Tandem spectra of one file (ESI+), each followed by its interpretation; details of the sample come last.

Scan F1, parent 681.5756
70.065	21	C4H8N+
115.086	100	C5H11N2O+
116.070	20	C5H10NO2+
133.097	8	C5H13N2O2+
333.293	5
351.302	7
352.285	14	C21H38NO3+
681.575	64	C40H77N2O6+ precursor
ID: Tentatively CCCCCCCCCCCCCC(CC(=O)NC(CCCN)C(=O)O)OC(=O)CC(O)CCCCCCCC1CC1CCCCCC or a related isomer (C40H76N2O6, [M+H]+). Likely class: Carboxylic acids and derivatives. Retention 931 s.
Ranked candidates for C40H76N2O6 [M+H]+: CCCCCCCCCCCCCC(CC(=O)NC(CCCN)C(=O)O)OC(=O)C(O)CCCCCCCCC1CC1CCCCCC: 0.30; CCCCCCCCCCCCCC(CC(=O)NC(CCCN)C(=O)O)OC(=O)CC(O)CCCCCCCC1CC1CCCCCC: 0.30; other: 0.40

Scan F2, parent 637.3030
83.049	5	C5H7O+
147.117	18	C11H15+
239.047	11	C11H12O4P+
295.110	4
337.024	70
338.027	9
393.087	59	C15H23O8P2+
394.090	10
469.119	11	C21H27O8P2+
525.181	28	C25H35O8P2+
526.185	7
581.244	36	C29H43O8P2+
582.247	11
637.306	100	C33H51O8P2+ precursor
ID: Ion formula probably C33H51O8P2+. Retention 935 s.
Ranked candidates for C33H50O8P2 [M+H]+: CC(C)(C)c1ccc(OP2(=O)OCC3(CO2)COP(=O)(Oc2ccc(C(C)(C)C)cc2C(C)(C)C)OC3)c(C(C)(C)C)c1: 0.47; other: 0.53

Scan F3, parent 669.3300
83.049	12	C5H7O+
147.116	5	C11H15+
181.025	74	C5H10O5P+
227.046	6	C10H12O4P+
245.093	16	C11H18O4P+
283.109	8	C14H20O4P+
301.156	28	C15H26O4P+
302.160	5
313.120	23
369.182	75	C19H30O5P+
370.186	16
557.206	11	C26H39O9P2+
613.267	13	C30H47O9P2+
669.329	100	C34H55O9P2+ precursor
ID: Ion formula probably C34H55O9P2+. Retention 959 s.

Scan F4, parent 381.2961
109.101	16	C8H13+
127.113	2
381.297	100	C21H42NaO4+ precursor
ID: Probably MG 18:0, C21H42O4, as [M+Na]+. This ion alone may not settle the call. Retention 967 s.

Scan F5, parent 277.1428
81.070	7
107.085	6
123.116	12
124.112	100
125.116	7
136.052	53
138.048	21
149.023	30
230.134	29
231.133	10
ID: Low-mass fragments fit 124.112 C8H14N+, 123.116 C9H15+, 107.085 C8H11+, 81.070 C6H9+. Retention 968 s.

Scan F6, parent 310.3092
69.070	5	C5H9+
81.069	6	C6H9+
83.085	14	C6H11+
85.101	5	C6H13+
93.070	6	C7H9+
95.085	9	C7H11+
97.065	6	C6H9O+
97.101	12	C7H13+
111.117	5	C8H15+
114.091	6	C6H12NO+
128.107	5	C7H14NO+
275.272	10	C20H35+
293.283	18	C20H37O+
310.310	100	C20H40NO+ precursor
ID: Probably FA 20:1 amide, C20H39NO, as [M+H]+. Retention 974 s.

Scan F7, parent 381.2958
109.101	11	C8H13+
127.112	1	C8H15O+
381.297	100	C21H42NaO4+ precursor
ID: Probably MG 18:0, C21H42O4, as [M+Na]+. This ion alone may not settle the call. Retention 981 s.

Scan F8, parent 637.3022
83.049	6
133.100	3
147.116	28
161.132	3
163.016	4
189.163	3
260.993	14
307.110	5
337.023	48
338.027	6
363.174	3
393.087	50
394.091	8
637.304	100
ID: Low-mass fragments fit 161.132 C12H17+, 147.116 C11H15+, 133.100 C10H13+. Retention 1002 s.

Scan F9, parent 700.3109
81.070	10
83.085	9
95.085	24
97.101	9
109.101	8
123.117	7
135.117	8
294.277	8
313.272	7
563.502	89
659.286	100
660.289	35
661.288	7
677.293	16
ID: Low-mass fragments fit 135.117 C10H15+, 123.117 C9H15+, 109.101 C8H13+, 97.101 C7H13+, 95.085 C7H11+, 83.085 C6H11+, 81.070 C6H9+. Retention 1007 s.

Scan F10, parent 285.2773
69.069	5	C5H9+
71.085	9	C5H11+
81.069	8	C6H9+
83.086	9	C6H11+
85.101	15	C6H13+
89.059	13
93.070	5	C7H9+
95.085	8	C7H11+
97.101	9	C7H13+
103.075	18	C5H11O2+
117.091	6	C6H13O2+
187.168	5	C11H23O2+
201.185	4	C12H25O2+
285.279	100	C18H37O2+ precursor
ID: Tentatively stearic acid, CCCCCCCCCCCCCCCCCC(=O)O or a related isomer (C18H36O2, [M+H]+). Retention 1027 s.
Ranked candidates for C18H36O2 [M+H]+: stearic acid, CCCCCCCCCCCCCCCCCC(=O)O: 0.55; 7,15-dimethylhexadecanoic acid, CC(C)CCCCCCCC(C)CCCCCC(=O)O: 0.03; 10,15-dimethylhexadecanoic acid, CC(C)CCCCC(C)CCCCCCCCC(=O)O: 0.03; other: 0.39

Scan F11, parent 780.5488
81.069	4	C6H9+
83.085	5	C6H11+
95.085	8	C7H11+
109.101	4	C8H13+
120.966	59
135.116	5	C10H15+
178.023	16	C3H10NNaO4P+
603.534	26
604.538	15
605.539	11
625.516	15
626.519	7
627.521	5
780.548	100	C42H80NNaO8P+ precursor
ID: Ion formula C42H80NNaO8P+; adduct and structure open. Retention 1028 s.

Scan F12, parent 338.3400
69.069	7	C5H9+
81.069	7	C6H9+
83.085	16	C6H11+
93.069	6	C7H9+
95.085	8	C7H11+
97.064	5	C6H9O+
97.101	12	C7H13+
100.075	7	C5H10NO+
114.091	6	C6H12NO+
121.101	5	C9H13+
135.116	5	C10H15+
303.304	8	C22H39+
321.315	20	C22H41O+
338.341	100	C22H44NO+ precursor
ID: Likely formula C22H43NO ([M+H]+, ion C22H44NO+). Retention 1075 s.

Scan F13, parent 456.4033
74.060	3
78.055	2
81.070	2
100.075	3
118.086	4
123.116	3
142.122	100	C8H16NO+
143.126	8
174.148	24	C9H20NO2+
283.262	34	C18H35O2+
284.267	6
356.315	3
456.403	61	C27H54NO4+ precursor
ID: Ion formula probably C27H54NO4+. Retention 1094 s.

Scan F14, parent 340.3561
69.069	3	C5H9+
74.059	4	C3H8NO+
81.070	3	C6H9+
83.085	5	C6H11+
88.076	13	C4H10NO+
95.085	3	C7H11+
97.101	5	C7H13+
100.075	4	C5H10NO+
102.091	13	C5H12NO+
116.107	5	C6H14NO+
121.102	3	C9H13+
321.315	4
338.342	12
340.357	100	C22H46NO+ precursor
ID: Tentatively Docosanamide, CCCCCCCCCCCCCCCCCCCCCC(N)=O or a related isomer (C22H45NO, [M+H]+). Retention 1140 s.
Ranked candidates for C22H45NO [M+H]+: Docosanamide, CCCCCCCCCCCCCCCCCCCCCC(N)=O: 0.70; other: 0.30

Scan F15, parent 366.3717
69.069	9	C5H9+
81.070	11	C6H9+
83.085	22	C6H11+
95.085	13	C7H11+
97.064	9	C6H9O+
97.101	19	C7H13+
100.075	10	C5H10NO+
109.101	7	C8H13+
111.079	7	C7H11O+
111.116	8	C8H15+
121.100	8	C9H13+
135.117	8	C10H15+
349.346	21	C24H45O+
366.372	100	C24H48NO+ precursor
ID: Likely formula C24H47NO ([M+H]+, ion C24H48NO+). Retention 1141 s.

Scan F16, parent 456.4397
81.070	14	C6H9+
83.085	7	C6H11+
95.085	20	C7H11+
97.101	6	C7H13+
109.101	9	C8H13+
366.409	7	C25H52N+
378.409	41	C26H52N+
379.412	13
396.420	19	C26H54NO+
397.423	6
420.420	9	C28H54NO+
438.430	100	C28H56NO2+
439.433	32
456.441	37	C28H58NO3+ precursor
ID: Probably Cer 28:0;O2, C28H57NO3, as [M+H]+. Retention 1148 s.

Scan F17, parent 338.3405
69.070	12	C5H9+
81.070	9	C6H9+
83.085	25	C6H11+
88.075	19	C4H10NO+
95.085	19	C7H11+
97.064	9	C6H9O+
97.101	25	C7H13+
100.075	11	C5H10NO+
102.091	12	C5H12NO+
109.101	9	C8H13+
111.117	9	C8H15+
121.100	10	C9H13+
321.315	19	C22H41O+
338.341	100	C22H44NO+ precursor
ID: Probably FA 22:1 amide, C22H43NO, as [M+H]+. Retention 1150 s.

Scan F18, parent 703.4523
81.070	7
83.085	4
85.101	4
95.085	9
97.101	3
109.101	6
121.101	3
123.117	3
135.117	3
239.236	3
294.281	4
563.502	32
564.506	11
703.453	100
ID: Ion formula probably C42H64NaO7+. This ion alone may not settle the call. Retention 1197 s.

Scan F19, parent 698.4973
91.055	4
111.044	4	C6H7O2+
115.087	7
119.085	100	C9H11+
120.089	9
135.080	3
681.472	18	C42H65O7+
682.475	10	C42H66O7+•
ID: Likely formula C42H64O7 ([M+NH4]+, ion C42H68NO7+). Retention 1199 s.
Ranked candidates for C42H64O7 [M+NH4]+: CCCCCCCCCCCCCCCCCC(=O)OCC(O)C1OC(c2ccc(C)c(C)c2)OC2COC(c3ccc(C)c(C)c3)OC21: 0.33; other: 0.67

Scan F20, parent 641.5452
70.065	28	C4H8N+
97.076	2
115.087	100	C5H11N2O+
116.071	30	C5H10NO2+
116.087	8
133.098	8	C5H13N2O2+
159.077	5	C6H11N2O3+
237.222	3
333.291	5	C21H37N2O+
351.302	6
352.286	17
353.290	4
369.312	4	C21H41N2O3+
641.546	53	C37H73N2O6+ precursor
ID: Likely formula C37H72N2O6 ([M+H]+, ion C37H73N2O6+). Retention 1272 s.

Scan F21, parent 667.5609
70.065	26	C4H8N+
115.087	100	C5H11N2O+
116.071	29	C5H10NO2+
116.085	23
117.080	7
133.097	9	C5H13N2O2+
159.077	5	C6H11N2O3+
333.291	5	C21H37N2O+
351.301	7	C21H39N2O2+
352.286	18	C24H36N2+•
353.287	7
369.312	5	C21H41N2O3+
665.582	10
667.561	40	C39H75N2O6+ precursor
ID: Likely formula C39H74N2O6 ([M+H]+, ion C39H75N2O6+). Retention 1283 s.
Ranked candidates for C39H74N2O6 [M+H]+: CCCCCCC=CCCCCCCCC(O)CC(=O)OC(CCCCCCCCCCCCC)CC(=O)NC(CCCN)C(=O)O (in silico): 0.11; other: 0.89

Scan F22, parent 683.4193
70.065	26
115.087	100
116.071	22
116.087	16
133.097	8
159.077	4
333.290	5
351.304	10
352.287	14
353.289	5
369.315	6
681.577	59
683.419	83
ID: Low-mass fragments fit 133.097 C5H13N2O2+, 116.071 C5H10NO2+, 115.087 C5H11N2O+, 70.065 C4H8N+. Retention 1283 s.

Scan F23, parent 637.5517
70.065	26	C4H8N+
115.086	100	C5H11N2O+
116.071	25	C5H10NO2+
133.097	6	C5H13N2O2+
159.077	4
333.288	4	C21H37N2O+
351.299	8	C21H39N2O2+
352.286	14	C21H38NO3+
369.312	5	C21H41N2O3+
637.549	26	C38H73N2O5+ precursor
ID: Likely formula C38H72N2O5 ([M+H]+, ion C38H73N2O5+). Likely class: Carboxylic acids and derivatives. Retention 1292 s.
Ranked candidates for C38H72N2O5 [M+H]+: CCCCCCCCC=CCCCCCCCC(=O)OC(CCCCCCC)CCCCCCC(=O)NC(CCCN)C(=O)O: 0.12; CCCCCCC=CCCCCCCCC(=O)OC(CCCCCCCC)CCCCCCCC(=O)NC(CCCN)C(=O)O: 0.04; CCCCCCCCC=CCCCCCCCC(=O)OC(CCCCCCCCCCCC)CC(=O)NC(CCCN)C(=O)O (in silico): 0.04; CCCCCCCCC=CCCCCCCCCCC(=O)OC(CCCCCC)CCCCCC(=O)NC(CCCN)C(=O)O: 0.03; other: 0.77

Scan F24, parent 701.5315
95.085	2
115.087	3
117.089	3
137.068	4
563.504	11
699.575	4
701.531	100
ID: Low-mass fragments fit 115.087 C5H11N2O+, 95.085 C7H11+. Retention 1298 s.

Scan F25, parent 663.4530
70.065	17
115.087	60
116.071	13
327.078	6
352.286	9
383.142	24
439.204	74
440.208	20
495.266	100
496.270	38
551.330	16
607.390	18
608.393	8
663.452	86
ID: Losses from the precursor: C4H8 to 607.390. Low-mass fragments fit 116.071 C5H10NO2+, 115.087 C5H11N2O+, 70.065 C4H8N+. Retention 1322 s.

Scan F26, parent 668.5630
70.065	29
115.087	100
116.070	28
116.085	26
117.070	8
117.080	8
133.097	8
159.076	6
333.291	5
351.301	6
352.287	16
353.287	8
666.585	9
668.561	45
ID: Likely formula C39H74N2O6 ([M+H]+, ion C39H75N2O6+). What was isolated is the M+1 isotope of that ion. Retention 1322 s.

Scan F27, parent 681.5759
70.065	24	C4H8N+
115.086	100	C5H11N2O+
116.070	25	C5H10NO2+
116.085	12
117.074	3
133.097	9	C5H13N2O2+
159.076	6	C6H11N2O3+
237.221	5	C16H29O+
333.290	6	C21H37N2O+
351.301	10	C21H39N2O2+
352.285	20	C21H38NO3+
353.287	5
369.311	6	C21H41N2O3+
681.575	52	C40H77N2O6+ precursor
ID: Tentatively CCCCCCCCCCCCCC(CC(=O)NC(CCCN)C(=O)O)OC(=O)CC(O)CCCCCCCC1CC1CCCCCC or a related isomer (C40H76N2O6, [M+H]+). Retention 1345 s.
Ranked candidates for C40H76N2O6 [M+H]+: CCCCCCCCCCCCCC(CC(=O)NC(CCCN)C(=O)O)OC(=O)C(O)CCCCCCCCC1CC1CCCCCC: 0.30; CCCCCCCCCCCCCC(CC(=O)NC(CCCN)C(=O)O)OC(=O)CC(O)CCCCCCCC1CC1CCCCCC: 0.30; other: 0.40

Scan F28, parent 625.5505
70.065	28	C4H8N+
83.086	3
97.076	2
115.086	100	C5H11N2O+
116.070	24	C5H10NO2+
116.088	7
133.097	7	C5H13N2O2+
159.077	4
237.221	4
333.290	4
351.300	5	C21H39N2O2+
352.285	11	C21H38NO3+
369.312	3
625.550	48	C37H73N2O5+ precursor
ID: Tentatively CCCCCCCCCCCCCCCC(=O)OC(CCCCCCCCCCCCC)CC(=O)NC(CCCN)C(=O)O or a related isomer (C37H72N2O5, [M+H]+). Retention 1353 s.
Ranked candidates for C37H72N2O5 [M+H]+: CCCCCCCCCCCCCCCC(=O)OC(CCCCCCCCCCCCC)CC(=O)NC(CCCN)C(=O)O: 0.42; CCCCCCCCCCCCCCCC(=O)OC(CCCCCCCC)CCCCCCC(=O)NC(CCCN)C(=O)O: 0.04; other: 0.54

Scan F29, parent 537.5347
281.294	15	C18H37N2+
282.279	100	C18H36NO+
283.282	18
299.306	6	C18H39N2O+
537.534	28	C34H69N2O2+ precursor
ID: Tentatively N-[2-(hexadecanoylamino)ethyl]hexadecanamide, CCCCCCCCCCCCCCCC(=O)NCCNC(=O)CCCCCCCCCCCCCCC or a related isomer (C34H68N2O2, [M+H]+). Likely class: Fatty Acyls. Retention 1362 s.
Ranked candidates for C34H68N2O2 [M+H]+: N-[2-(hexadecanoylamino)ethyl]hexadecanamide, CCCCCCCCCCCCCCCC(=O)NCCNC(=O)CCCCCCCCCCCCCCC: 0.68; other: 0.32

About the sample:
Organism: Burkholderia cenocepacia
Instrument: impact II
Sample: extract: ethyl acetate; genotype: hmgA mutant (pyomelanin-producing); method: positive mode, impact II; strain: K56-2; medium: M9 minimal medium
Project: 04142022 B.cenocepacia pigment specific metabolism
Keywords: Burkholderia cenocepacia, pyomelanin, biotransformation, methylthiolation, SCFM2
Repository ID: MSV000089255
